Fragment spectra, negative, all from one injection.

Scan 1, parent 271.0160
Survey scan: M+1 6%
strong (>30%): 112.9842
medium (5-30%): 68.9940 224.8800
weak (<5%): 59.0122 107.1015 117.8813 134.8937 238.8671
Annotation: Likely inorganic or metal-containing ion. Retention time: 28.1 min. Collision energy 21.5.

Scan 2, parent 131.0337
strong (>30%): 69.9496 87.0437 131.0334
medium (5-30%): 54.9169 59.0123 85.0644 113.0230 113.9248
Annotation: Neutral losses: CO2 to 87.0437. The spectrum may be mixed. Retention time: 28.1 min. Collision energy 21.5.

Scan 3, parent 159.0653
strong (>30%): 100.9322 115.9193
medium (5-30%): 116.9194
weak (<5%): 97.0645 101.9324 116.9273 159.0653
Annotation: Likely inorganic or metal-containing ion. The spectrum may be mixed. Retention time: 28.1 min. Collision energy 21.5.

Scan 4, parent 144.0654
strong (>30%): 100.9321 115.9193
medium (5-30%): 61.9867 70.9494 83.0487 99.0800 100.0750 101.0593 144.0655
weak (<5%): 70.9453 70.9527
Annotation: Likely inorganic or metal-containing ion. Retention time: 28.1 min. Collision energy 21.5.

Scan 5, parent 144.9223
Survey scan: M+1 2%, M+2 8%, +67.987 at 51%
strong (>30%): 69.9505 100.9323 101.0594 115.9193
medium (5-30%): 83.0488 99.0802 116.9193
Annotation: Likely inorganic or metal-containing ion. Retention time: 28.1 min. Collision energy 21.5.

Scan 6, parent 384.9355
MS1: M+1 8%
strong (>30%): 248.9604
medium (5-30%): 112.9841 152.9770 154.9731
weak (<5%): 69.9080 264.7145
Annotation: Likely inorganic or metal-containing ion. Retention time: 28.1 min. Collision energy 21.5.

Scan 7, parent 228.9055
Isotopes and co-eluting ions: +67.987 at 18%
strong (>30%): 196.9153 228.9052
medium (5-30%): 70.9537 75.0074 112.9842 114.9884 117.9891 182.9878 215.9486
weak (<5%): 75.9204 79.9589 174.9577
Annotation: Likely inorganic or metal-containing ion. Retention time: 28.1 min. Collision energy 21.5.

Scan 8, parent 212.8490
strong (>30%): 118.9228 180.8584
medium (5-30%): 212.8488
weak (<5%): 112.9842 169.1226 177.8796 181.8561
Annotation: Likely inorganic or metal-containing ion. The spectrum may be mixed. Retention time: 28.1 min. Collision energy 21.5.

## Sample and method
Sample origin: Solanum lycopersicum
Instrument: Thermo Q Exactive Plus Orbitrap
Study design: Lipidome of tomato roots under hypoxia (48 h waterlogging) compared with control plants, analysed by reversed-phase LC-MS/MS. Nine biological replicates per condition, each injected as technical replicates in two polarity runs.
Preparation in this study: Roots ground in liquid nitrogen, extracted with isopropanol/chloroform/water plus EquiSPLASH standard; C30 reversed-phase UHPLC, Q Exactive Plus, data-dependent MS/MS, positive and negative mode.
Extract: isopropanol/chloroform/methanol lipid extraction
Method: C30 reversed phase, negative mode
Treatment: hypoxia (48 h waterlogging)
Material: roots
Strain: Moneymaker
Data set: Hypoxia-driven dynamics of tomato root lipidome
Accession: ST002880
